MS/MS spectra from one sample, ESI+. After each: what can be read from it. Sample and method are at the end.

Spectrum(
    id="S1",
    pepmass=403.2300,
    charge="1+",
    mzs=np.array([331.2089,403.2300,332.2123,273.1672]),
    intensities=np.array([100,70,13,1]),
    annotation=["C15H32NaO6+ (loss of C3H4O2)","C18H36NaO8+ precursor","",""]
)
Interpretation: C18H36NaO8+; most likely C18H36O8 as [M+Na]+. No structure assigned. (p = 0.85). Eluted at 617 s.
Candidates for C18H36O8 [M+Na]+, with the chance of each: CC(O)COC(C)COC(C)COC(C)COC(C)COCCC(=O)O (30%); CCC(C)COCCOCCOCCOCCOCCOCCC(=O)O (12%); CC(O)COC(C)COC(C)COC(C)COC(C)COC(C)C(=O)O (in silico) (3%); something else (55%)

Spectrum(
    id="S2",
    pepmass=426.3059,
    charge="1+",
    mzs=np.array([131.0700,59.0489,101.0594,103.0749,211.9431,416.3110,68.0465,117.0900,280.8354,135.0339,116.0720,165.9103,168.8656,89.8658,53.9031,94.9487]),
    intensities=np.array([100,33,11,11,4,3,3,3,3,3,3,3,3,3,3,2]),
    annotation=["C6H11O3+","C3H7O+","C5H9O2+","C5H11O2+","","","","","","","","","","","",""]
)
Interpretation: Ion formula probably C20H44NO8+. (p = 0.67). Eluted at 618 s.

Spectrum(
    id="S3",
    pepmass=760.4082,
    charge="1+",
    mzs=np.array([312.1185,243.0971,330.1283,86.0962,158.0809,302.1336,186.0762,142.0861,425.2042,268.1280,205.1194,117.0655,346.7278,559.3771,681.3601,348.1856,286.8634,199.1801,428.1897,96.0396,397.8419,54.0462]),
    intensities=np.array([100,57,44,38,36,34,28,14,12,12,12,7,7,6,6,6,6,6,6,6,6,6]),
    annotation=["C13H18N3O6+","C10H15N2O5+","C13H20N3O7+","C5H12N+","C7H12NO3+","C12H20N3O6+","","C7H12NO2+","C21H31NO8+•","C12H18N3O4+","C9H13N6+","C4H9N2O2+","","","","","","C11H23N2O+","C20H30NO9+","","",""]
)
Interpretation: Ion formula probably C33H58N7O13+. (p = 0.77). Eluted at 625 s.

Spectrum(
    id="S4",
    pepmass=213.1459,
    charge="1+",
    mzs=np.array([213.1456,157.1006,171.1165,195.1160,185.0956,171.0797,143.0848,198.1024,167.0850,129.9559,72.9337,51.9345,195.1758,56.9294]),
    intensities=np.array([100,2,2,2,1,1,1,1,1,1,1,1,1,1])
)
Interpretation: No annotation. Eluted at 629 s.

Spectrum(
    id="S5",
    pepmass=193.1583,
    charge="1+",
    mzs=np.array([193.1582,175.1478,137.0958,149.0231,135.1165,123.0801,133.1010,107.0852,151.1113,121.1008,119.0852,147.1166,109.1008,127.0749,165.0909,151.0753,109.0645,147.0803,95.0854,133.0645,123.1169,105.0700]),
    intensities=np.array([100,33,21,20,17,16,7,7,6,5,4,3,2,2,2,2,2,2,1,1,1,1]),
    annotation=["C13H21O+ precursor","C13H19+ (loss of H2O)","C9H13O+ (loss of C4H8)","","C10H15+ (loss of C3H6O)","C8H11O+ (loss of C5H10)","C10H13+ (loss of C3H8O)","C8H11+ (loss of C5H10O)","C10H15O+ (loss of C3H6)","C9H13+ (loss of C4H8O)","C9H11+ (loss of C4H10O)","C11H15+ (loss of C2H6O)","C8H13+ (loss of C5H8O)","","","","C7H9O+ (loss of C6H12)","","C7H11+ (loss of C6H10O)","","C9H15+ (loss of C4H6O)",""]
)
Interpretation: C13H21O+; most likely C13H20O as [M+H]+. No structure assigned. (p = 0.80). Eluted at 630 s.
Candidates for C13H20O [M+H]+, with the chance of each: beta-ionone, CC(=O)C=CC1=C(C)CCCC1(C)C (26%); something else (74%)

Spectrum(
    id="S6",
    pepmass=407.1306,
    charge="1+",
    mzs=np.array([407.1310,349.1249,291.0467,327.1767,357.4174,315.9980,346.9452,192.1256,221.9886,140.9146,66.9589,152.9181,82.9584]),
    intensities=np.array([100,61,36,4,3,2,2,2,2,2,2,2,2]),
    annotation=["C18H24NaO9+ precursor","C16H22NaO7+ (loss of C2H2O2)","C12H12NaO7+ (loss of C6H12O2)","","","","","","","","","",""]
)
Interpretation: Ion formula probably C18H24NaO9+. A better scan would help confirm this. (p = 0.72). Eluted at 630 s.

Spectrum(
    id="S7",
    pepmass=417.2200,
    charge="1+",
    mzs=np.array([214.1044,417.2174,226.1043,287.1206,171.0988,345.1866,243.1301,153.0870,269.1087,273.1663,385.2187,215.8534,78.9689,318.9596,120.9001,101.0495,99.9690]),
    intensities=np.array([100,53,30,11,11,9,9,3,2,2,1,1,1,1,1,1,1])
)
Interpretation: Formula candidates: C17H34N2NaO8+, score 0.12. Eluted at 633 s.

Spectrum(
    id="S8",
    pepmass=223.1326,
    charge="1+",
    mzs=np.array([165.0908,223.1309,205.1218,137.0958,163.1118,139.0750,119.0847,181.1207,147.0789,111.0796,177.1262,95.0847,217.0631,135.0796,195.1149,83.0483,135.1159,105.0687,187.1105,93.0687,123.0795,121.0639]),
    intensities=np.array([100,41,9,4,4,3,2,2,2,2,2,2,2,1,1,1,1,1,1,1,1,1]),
    annotation=["C10H13O2+ (loss of C3H6O)","C13H19O3+ precursor","C13H17O2+ (loss of H2O)","","","","","","","","","","","","","","","","","","",""]
)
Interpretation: C13H19O3+; most likely C13H18O3 as [M+H]+. No structure assigned. (p = 0.86). Eluted at 633 s.
Candidates for C13H18O3 [M+H]+, with the chance of each: 2,5,7,8-tetramethyl-3,4-dihydrochromene-2,6-diol, Cc1c(C)c2c(c(C)c1O)CCC(C)(O)O2 (10%); something else (90%)

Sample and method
Instrument: Q Exactive
Sample metadata: run type: blank
Dataset: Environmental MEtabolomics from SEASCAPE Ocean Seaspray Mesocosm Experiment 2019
